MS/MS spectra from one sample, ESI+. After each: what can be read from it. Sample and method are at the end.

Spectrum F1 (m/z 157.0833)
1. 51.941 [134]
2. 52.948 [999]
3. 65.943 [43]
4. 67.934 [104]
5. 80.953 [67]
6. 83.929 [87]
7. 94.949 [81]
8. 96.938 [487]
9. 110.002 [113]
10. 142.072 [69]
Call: Reads as inorganic or metal-containing ion. Confidence 0.80.

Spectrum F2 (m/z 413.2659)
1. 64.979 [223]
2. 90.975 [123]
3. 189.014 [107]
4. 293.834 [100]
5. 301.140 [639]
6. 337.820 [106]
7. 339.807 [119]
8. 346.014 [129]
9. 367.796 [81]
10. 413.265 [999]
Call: Tentatively Diisooctyl phthalate, CC(C)CCCCCOC(=O)c1ccccc1C(=O)OCCCCCC(C)C or a related isomer (C24H38O4, [M+Na]+).

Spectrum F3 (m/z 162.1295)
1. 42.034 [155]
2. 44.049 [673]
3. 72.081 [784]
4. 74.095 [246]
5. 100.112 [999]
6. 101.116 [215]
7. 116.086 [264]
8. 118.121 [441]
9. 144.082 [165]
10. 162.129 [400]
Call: Losses from the precursor: C2H6O to 116.086. Fragments with one fitting formula: 100.112 C6H14N+, 72.081 C4H10N+, 44.049 C2H6N+, 42.034 C2H4N+.

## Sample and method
Sample origin: Homo sapiens
Acquired on: 6545 Q-TOF LC/MS
Data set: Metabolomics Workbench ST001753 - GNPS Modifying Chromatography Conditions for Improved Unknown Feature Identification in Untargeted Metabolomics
